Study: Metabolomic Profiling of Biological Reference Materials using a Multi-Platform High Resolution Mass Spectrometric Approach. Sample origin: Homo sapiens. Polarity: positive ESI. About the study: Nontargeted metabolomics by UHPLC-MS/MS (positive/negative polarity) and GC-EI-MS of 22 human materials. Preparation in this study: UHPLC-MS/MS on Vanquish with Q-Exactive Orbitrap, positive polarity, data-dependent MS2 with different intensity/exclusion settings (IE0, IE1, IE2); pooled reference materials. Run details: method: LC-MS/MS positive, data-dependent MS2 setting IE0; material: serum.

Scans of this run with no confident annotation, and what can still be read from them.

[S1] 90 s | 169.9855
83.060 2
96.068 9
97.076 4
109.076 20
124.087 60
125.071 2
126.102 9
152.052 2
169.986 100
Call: Not annotated.

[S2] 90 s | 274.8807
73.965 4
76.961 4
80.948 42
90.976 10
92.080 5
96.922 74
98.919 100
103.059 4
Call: Likely inorganic or metal-containing ion. Estimated probability 0.80.

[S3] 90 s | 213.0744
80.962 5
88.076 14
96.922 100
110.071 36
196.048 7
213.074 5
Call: Composition C6H14KN4O2+; not identified further. Another ion of the same compound would help confirm this. Much of the strong signal is not assigned to this ion.

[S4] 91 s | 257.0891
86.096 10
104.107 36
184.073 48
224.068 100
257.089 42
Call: Composition C7H18N2O6P+; not identified further. Another ion of the same compound would help confirm this.

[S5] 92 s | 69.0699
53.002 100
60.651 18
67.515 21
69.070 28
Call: Composition C5H9+; not identified further. Another ion of the same compound would help confirm this.

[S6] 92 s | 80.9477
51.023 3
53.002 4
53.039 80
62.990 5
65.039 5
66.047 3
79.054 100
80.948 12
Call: No annotation.

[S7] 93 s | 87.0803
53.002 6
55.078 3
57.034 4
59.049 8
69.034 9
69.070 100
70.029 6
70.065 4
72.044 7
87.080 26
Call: Mass differences fit H2O to 69.070. C5H11O+; most likely C5H10O as [M+H]+. No structure assigned. A better scan would help confirm this. Estimated probability 0.92.
Candidates for C5H10O [M+H]+, with the chance of each: Cyclopentanol, OC1CCCC1 (23%); 2-Methyltetrahydrofuran, CC1CCCO1 (5%); Isoprenol, C=C(C)CCO (4%); Tetrahydropyran, C1CCOCC1 (3%); other (65%)

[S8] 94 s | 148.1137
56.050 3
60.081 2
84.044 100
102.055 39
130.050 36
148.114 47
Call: Unknown.

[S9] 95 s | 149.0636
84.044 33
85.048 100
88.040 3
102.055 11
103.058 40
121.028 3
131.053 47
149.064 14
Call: Mass differences fit H2O to 131.053, CH2O2 to 103.058, CH2O2 + H2O to 85.048. Composition C5H10NO4+; not identified further. What was isolated is the M+1 isotope of that ion.

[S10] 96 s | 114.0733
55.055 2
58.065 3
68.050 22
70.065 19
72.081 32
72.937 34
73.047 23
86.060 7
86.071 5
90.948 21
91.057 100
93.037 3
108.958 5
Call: Unknown.

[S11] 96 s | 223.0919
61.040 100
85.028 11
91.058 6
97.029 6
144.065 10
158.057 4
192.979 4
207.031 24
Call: Mass differences fit C6H10O5 to 61.040. [M+H]+ of C7H14N2O6; best candidate, uncertain: NC(=O)NC1OC(CO)C(O)C(O)C1O. Likely class: Organooxygen compounds. Estimated probability 0.56.
Candidates for C7H14N2O6 [M+H]+, with the chance of each: NC(=O)NC1OC(CO)C(O)C(O)C1O (56%); other (44%)

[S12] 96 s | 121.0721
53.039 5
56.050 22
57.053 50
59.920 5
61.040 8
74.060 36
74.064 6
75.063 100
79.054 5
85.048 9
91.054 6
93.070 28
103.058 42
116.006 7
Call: By mass alone: 74.060 C3H8NO+, 56.050 C3H6N+, 53.039 C4H5+.

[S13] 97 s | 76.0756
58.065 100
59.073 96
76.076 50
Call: Mass differences fit H2O to 58.065. Likely Trimethylamine N-oxide, C[N+](C)(C)[O-] (C3H9NO, [M+H]+). Likely class: Organonitrogen compounds. Estimated probability 0.90.
Candidates for C3H9NO [M+H]+, with the chance of each: Trimethylamine N-oxide, C[N+](C)(C)[O-] (90%); other (10%)

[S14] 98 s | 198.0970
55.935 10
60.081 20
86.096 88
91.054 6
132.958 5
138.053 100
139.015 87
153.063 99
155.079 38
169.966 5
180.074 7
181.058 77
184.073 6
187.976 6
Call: Best ion formula, uncertain: C6H16NO6+. Another ion of the same compound would help confirm this. Estimated probability 0.77.

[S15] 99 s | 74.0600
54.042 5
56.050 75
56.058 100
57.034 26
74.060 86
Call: Mass differences fit NH3 to 57.034, H2O to 56.050. C3H8NO+; most likely C3H7NO as [M+H]+. No structure assigned. Estimated probability 0.99.
Candidates for C3H7NO [M+H]+, with the chance of each: Propanamide, CCC(N)=O (14%); Aminoacetone, CC(=O)CN (13%); 2-aminoprop-2-en-1-ol, C=C(N)CO (9%); 3-Aminopropanal, NCCC=O (7%); N-Methylacetamide, CNC(C)=O (5%); other (52%)
